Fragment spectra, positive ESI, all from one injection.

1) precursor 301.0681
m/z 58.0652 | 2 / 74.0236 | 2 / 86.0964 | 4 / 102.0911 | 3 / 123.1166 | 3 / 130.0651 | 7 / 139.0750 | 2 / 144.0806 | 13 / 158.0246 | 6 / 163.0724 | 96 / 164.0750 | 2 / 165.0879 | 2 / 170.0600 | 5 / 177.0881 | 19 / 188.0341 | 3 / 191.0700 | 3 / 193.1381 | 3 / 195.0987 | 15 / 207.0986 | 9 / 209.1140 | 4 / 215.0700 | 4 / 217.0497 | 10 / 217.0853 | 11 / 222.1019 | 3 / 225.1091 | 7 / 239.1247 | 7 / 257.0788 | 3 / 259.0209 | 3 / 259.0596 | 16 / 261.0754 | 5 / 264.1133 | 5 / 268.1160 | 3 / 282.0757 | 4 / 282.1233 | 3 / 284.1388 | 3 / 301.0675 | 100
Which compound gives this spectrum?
Ion formula probably C14H14NaO6+. The call may need more than this one scan. tR 194 s.

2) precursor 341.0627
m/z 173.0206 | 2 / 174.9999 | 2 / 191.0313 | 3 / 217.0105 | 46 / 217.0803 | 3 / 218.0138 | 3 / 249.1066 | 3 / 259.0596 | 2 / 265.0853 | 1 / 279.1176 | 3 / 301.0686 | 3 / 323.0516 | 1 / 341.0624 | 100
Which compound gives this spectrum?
Fragment formulas: 259.0596 C14H11O5+, 217.0105 C9H6NaO5+, 191.0313 C8H8NaO4+, 173.0206 C8H6NaO3+. [M+Na]+ of C16H14O7, probably SEK-4b, Cc1cc(O)cc2c1C(=O)CC(O)(Cc1cc(O)cc(=O)o1)O2. Estimated probability 0.78. tR 196 s.
Candidates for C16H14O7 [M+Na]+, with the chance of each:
  SEK-4b, Cc1cc(O)cc2c1C(=O)CC(O)(Cc1cc(O)cc(=O)o1)O2 78%
  other 22%

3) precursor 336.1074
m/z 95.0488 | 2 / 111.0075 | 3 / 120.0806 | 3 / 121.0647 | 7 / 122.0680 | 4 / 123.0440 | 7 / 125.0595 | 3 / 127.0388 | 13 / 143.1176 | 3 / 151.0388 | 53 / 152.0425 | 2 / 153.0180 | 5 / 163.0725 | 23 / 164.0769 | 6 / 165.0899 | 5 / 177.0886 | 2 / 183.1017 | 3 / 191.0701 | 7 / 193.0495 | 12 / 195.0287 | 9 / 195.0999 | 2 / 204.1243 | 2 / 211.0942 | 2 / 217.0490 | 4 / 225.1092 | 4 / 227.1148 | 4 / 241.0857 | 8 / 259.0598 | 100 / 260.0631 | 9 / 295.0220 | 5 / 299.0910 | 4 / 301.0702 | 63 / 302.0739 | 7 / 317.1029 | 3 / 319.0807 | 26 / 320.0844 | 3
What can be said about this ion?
Tentatively SEK-4b, Cc1cc(O)cc2c1C(=O)CC(O)(Cc1cc(O)cc(=O)o1)O2 (C16H14O7, [M+NH4]+). Estimated probability 0.68. tR 198 s.
Candidates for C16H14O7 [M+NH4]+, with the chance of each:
  SEK-4b, Cc1cc(O)cc2c1C(=O)CC(O)(Cc1cc(O)cc(=O)o1)O2 68%
  CC1(O)CC(=O)c2c(Cc3cc(O)cc(=O)o3)cc(O)cc2O1 4%
  other 28%

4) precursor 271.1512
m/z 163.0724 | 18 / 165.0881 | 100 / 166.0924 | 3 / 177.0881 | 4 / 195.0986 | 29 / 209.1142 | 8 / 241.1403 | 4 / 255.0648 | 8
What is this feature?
Ion formula probably C12H24NaO5+. Another ion of the same compound would help confirm this. Estimated probability 0.88. tR 198 s.

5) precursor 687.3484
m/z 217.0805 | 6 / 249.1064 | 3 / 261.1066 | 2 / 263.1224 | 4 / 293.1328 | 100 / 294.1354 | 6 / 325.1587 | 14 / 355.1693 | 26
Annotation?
Ion formula probably C24H48N12NaO10+. Another ion of the same compound would help confirm this. Estimated probability 0.71. tR 200 s.

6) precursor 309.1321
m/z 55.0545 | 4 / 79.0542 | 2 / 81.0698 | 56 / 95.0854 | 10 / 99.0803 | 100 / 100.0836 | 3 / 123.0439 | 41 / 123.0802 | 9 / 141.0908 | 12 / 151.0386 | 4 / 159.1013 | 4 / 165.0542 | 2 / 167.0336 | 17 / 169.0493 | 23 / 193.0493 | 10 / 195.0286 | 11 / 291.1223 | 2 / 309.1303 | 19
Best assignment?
Main product ions: 169.0493 C8H9O4+, 167.0336 C8H7O4+, 141.0908 C8H13O2+, 123.0439 C7H7O2+, 99.0803 C6H11O+, 81.0698 C6H9+. Tentatively 11-Hydroxycurvularin, CC1CCCC(O)CC(=O)c2c(O)cc(O)cc2CC(=O)O1 (C16H20O6, [M+H]+). Estimated probability 0.68. tR 201 s.
Candidates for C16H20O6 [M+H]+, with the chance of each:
  11-Hydroxycurvularin, CC1CCCC(O)CC(=O)c2c(O)cc(O)cc2CC(=O)O1 68%
  Curvulone C, CC1CCCC(CC(=O)c2c(O)cc(O)cc2CC(=O)O)O1 9%
  Sumalactone D, CC(O)C1CCCCC(=O)c2c(O)cc(O)cc2CC(=O)O1 4%
  other 19%

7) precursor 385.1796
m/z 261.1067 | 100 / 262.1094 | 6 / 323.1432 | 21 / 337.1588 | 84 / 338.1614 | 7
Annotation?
Assigned ions: 337.1588 C12H22N6NaO4+, 323.1432 C11H20N6NaO4+. Ion formula probably C13H26N6NaO6+. Estimated probability 0.67. tR 202 s.
Candidates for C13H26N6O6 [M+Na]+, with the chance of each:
  COCN(COC)c1nc(N(CO)CO)nc(N(COC)COC)n1 32%
  COCN(CO)c1nc(N(CO)COC)nc(N(COC)COC)n1 12%
  other 56%

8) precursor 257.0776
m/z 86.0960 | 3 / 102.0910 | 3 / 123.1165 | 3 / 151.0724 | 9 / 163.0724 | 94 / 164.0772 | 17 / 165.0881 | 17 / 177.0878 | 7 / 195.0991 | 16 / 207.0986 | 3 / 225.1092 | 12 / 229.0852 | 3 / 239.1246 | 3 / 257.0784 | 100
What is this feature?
Ion formula probably C13H14NaO4+. Another ion of the same compound would help confirm this. tR 202 s.

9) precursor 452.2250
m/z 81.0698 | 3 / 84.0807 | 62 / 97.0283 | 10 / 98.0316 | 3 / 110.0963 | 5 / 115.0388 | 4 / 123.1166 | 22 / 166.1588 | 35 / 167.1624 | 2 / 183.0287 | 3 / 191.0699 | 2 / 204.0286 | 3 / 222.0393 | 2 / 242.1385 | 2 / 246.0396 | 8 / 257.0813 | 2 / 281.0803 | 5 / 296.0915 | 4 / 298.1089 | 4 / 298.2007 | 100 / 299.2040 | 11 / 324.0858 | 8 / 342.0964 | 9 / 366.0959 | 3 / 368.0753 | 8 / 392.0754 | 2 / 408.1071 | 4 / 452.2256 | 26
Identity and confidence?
Fragment formulas: 298.2007 C16H28NO4+, 84.0807 C5H10N+. Tentatively COC(=O)CCC(=O)OCCN1C(C)(C)CC(OC(=O)CCC(=O)OC)CC1(C)C (C21H35NO8, [M+Na]+). Estimated probability 0.50. tR 204 s.
Candidates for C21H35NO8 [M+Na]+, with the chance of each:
  COC(=O)CCC(=O)OCCN1C(C)(C)CC(OC(=O)CCC(=O)OC)CC1(C)C 50%
  other 50%

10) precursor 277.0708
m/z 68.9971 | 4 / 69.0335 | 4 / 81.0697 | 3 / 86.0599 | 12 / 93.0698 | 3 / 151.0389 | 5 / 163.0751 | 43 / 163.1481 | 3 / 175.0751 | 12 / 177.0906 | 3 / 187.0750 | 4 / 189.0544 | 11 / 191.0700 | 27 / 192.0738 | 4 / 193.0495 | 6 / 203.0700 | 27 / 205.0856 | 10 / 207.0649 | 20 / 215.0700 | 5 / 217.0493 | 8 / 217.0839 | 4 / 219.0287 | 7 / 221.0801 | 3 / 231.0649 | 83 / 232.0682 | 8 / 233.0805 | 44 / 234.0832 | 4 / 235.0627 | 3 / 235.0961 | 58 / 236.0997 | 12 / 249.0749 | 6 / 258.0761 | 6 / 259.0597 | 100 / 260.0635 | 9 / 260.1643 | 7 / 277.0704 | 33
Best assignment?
Fragments: 259.0597 C14H11O5+, 231.0649 C13H11O4+. Ion C14H13O6+, likely [M+H]+ of C14H12O6; structure open. Estimated probability 0.84. tR 205 s.

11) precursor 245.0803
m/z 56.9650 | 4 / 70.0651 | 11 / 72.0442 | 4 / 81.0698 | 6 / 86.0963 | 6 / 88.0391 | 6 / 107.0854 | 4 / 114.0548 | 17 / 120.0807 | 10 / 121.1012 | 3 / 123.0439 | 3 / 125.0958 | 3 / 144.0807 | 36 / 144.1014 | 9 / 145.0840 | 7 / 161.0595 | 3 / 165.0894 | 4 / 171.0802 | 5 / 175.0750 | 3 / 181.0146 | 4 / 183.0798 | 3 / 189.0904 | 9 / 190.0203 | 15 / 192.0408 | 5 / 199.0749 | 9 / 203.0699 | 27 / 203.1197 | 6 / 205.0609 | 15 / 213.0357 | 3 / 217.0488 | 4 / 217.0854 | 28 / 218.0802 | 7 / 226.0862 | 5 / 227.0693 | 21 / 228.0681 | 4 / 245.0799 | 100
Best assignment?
Precursor loses H2O to 227.0693, CO to 217.0854, C2H2O to 203.0699, CH2O2 to 199.0749. By mass alone: 123.0439 C7H7O2+, 114.0548 C5H8NO2+, 107.0854 C8H11+, 88.0391 C3H6NO2+, 86.0963 C5H12N+, 81.0698 C6H9+, 72.0442 C3H6NO+, 70.0651 C4H8N+. tR 206 s.

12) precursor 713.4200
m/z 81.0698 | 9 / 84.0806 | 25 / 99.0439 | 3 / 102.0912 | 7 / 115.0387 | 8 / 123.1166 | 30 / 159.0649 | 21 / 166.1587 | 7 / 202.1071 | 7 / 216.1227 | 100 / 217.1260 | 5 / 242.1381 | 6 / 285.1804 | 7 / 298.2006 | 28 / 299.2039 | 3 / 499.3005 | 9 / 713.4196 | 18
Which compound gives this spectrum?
Main product ions: 216.1227 C10H18NO4+, 123.1166 C9H15+. Ion formula probably C36H61N2O12+. Estimated probability 0.67. tR 208 s.

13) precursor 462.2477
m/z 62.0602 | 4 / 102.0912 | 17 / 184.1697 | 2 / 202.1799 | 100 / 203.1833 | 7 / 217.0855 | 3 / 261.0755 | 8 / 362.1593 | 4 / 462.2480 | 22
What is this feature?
Candidate ion formulas, none certain: C25H36NO7+ (87% of fragment height). If C25H36NO7+: fragments: 261.0755 C14H13O5+, 202.1799 C11H24NO2+. tR 208 s.

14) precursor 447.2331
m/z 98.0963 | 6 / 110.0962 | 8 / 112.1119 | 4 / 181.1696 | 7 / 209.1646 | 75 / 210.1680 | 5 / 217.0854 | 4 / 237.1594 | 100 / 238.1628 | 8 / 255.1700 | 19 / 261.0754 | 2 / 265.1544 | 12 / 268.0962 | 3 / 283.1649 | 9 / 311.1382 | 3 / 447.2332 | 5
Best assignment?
Candidate ion formulas, none certain: C20H35N2O9+ (76% of fragment height). The first would be C20H34N2O9 as [M+H]+. If C20H35N2O9+: fragment formulas: 237.1594 C13H21N2O2+, 209.1646 C12H21N2O+. tR 209 s.

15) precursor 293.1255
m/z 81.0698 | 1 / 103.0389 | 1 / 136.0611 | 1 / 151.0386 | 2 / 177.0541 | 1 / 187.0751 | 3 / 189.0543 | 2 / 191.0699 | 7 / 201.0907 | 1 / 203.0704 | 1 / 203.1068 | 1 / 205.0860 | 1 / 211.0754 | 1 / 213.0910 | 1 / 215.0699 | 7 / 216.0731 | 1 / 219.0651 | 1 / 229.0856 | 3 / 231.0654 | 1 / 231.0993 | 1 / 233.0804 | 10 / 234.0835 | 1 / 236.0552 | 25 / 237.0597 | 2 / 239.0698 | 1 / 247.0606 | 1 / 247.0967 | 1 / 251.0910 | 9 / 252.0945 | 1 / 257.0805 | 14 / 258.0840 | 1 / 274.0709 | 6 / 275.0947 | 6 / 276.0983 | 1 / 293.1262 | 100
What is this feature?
Fragment formulas: 201.0907 C13H13O2+, 187.0751 C12H11O2+. Likely Quinolactacin A, CCC(C)C1N=C(O)c2c1n(C)c1ccccc1c2=O or a close isomer (C16H18N2O2, [M+Na]+). Estimated probability 0.71. tR 210 s.
Candidates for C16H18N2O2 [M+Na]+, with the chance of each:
  Quinolactacin A, CCC(C)C1N=C(O)c2c1n(C)c1ccccc1c2=O 37%
  Quinolactacin E, CC(C)CC1NC(=O)c2c1n(C)c1ccccc1c2=O 7%
  other 56%

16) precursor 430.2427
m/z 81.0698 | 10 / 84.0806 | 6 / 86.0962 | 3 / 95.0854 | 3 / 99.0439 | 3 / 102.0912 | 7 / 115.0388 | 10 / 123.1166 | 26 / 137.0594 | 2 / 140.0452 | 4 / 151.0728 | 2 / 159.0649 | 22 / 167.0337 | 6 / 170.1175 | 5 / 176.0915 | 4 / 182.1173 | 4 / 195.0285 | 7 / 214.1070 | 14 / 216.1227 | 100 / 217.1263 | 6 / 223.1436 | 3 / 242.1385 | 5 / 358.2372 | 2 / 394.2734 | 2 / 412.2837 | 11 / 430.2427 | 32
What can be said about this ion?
Assigned ions: 216.1227 C10H18NO4+, 214.1070 C10H16NO4+, 159.0649 C7H11O4+, 123.1166 C9H15+, 115.0388 C5H7O3+, 81.0698 C6H9+. [M+H]+ of C21H35NO8, probably COC(=O)CCC(=O)OCCN1C(C)(C)CC(OC(=O)CCC(=O)OC)CC1(C)C. Estimated probability 0.75. tR 211 s.
Candidates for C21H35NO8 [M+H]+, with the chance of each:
  COC(=O)CCC(=O)OCCN1C(C)(C)CC(OC(=O)CCC(=O)OC)CC1(C)C 75%
  other 25%

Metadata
Organism or sample type: Alternaria
Instrument: Q Exactive
Sample: method: C18 reverse phase, positive ESI, Q Exactive; time: 3 weeks; material: fungal culture extract; extract: ethyl acetate
Title: Chemical and Genetic Fungal Diversity
Tags: LCMS, ALTERNARIA
